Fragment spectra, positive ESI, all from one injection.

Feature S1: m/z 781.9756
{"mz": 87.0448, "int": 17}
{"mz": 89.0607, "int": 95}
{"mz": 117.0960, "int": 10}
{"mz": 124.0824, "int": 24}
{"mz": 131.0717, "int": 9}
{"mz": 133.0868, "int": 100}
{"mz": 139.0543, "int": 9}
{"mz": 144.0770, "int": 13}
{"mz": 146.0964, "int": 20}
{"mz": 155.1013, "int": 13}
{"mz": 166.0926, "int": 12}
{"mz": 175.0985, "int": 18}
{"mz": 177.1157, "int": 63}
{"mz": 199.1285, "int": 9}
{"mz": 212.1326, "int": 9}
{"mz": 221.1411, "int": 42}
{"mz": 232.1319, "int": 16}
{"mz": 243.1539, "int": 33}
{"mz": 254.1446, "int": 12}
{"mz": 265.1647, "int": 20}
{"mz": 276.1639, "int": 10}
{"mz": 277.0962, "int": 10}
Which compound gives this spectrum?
By mass alone: 146.0964 C10H12N+, 89.0607 C4H9O2+, 87.0448 C4H7O2+. Retention time: 254 s.

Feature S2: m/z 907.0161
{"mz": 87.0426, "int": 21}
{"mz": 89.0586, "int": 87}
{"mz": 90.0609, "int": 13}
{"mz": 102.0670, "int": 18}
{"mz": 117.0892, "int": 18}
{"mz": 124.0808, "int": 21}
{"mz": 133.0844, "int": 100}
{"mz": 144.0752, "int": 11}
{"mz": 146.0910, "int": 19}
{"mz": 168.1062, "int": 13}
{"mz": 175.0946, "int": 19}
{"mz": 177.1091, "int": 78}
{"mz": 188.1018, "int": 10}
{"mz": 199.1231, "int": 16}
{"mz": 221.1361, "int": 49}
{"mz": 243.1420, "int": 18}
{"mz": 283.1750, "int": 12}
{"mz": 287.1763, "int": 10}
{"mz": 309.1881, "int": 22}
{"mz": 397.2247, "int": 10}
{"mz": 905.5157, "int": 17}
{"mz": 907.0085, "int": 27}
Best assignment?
By mass alone: 89.0586 C4H9O2+. Retention time: 259 s.

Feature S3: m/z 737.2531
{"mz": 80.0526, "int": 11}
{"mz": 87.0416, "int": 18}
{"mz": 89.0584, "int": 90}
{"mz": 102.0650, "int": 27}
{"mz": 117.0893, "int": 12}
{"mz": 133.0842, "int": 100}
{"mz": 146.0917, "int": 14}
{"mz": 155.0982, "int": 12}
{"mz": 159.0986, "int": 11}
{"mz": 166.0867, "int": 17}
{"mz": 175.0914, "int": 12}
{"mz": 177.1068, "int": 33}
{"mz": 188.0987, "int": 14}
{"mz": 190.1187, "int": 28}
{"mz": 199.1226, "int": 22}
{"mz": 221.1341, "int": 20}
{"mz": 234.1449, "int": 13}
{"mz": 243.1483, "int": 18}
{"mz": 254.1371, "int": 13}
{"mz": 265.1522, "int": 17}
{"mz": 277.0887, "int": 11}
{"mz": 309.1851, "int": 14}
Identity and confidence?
By mass alone: 146.0917 C5H12N3O2+, 102.0650 C3H8N3O+. Retention time: 266 s.

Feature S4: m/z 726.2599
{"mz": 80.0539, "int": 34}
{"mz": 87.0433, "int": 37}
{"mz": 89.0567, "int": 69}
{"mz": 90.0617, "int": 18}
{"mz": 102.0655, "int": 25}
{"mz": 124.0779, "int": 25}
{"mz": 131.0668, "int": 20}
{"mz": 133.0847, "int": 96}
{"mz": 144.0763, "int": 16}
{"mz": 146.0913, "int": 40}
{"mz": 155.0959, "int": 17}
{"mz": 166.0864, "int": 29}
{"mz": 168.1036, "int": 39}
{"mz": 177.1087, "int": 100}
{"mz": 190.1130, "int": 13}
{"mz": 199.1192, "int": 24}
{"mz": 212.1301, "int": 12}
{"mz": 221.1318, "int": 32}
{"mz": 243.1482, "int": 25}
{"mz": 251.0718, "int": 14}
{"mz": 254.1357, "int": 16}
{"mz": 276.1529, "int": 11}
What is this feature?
By mass alone: 146.0913 C5H12N3O2+, 102.0655 C3H8N3O+, 87.0433 C4H7O2+. Retention time: 266 s.

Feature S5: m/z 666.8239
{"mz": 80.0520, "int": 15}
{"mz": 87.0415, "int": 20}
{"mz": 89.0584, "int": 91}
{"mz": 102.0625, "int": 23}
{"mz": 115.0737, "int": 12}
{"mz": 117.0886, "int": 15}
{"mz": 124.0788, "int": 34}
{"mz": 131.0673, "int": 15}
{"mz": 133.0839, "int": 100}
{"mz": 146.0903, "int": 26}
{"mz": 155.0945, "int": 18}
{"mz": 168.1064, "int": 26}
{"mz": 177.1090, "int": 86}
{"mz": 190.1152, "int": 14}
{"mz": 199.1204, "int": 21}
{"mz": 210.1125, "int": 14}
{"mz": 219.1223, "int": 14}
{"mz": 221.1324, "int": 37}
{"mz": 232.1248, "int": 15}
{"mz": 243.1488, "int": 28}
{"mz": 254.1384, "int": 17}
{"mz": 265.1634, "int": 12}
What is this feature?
Unassigned. Retention time: 268 s.

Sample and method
Organism or sample type: Homo sapiens
Acquired on: impact
Extract: ethanol-water (9:1)
Clinical group: healthy
Time: day 24
Material: feces
Method: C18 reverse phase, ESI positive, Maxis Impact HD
Study: Malawi Legume Study
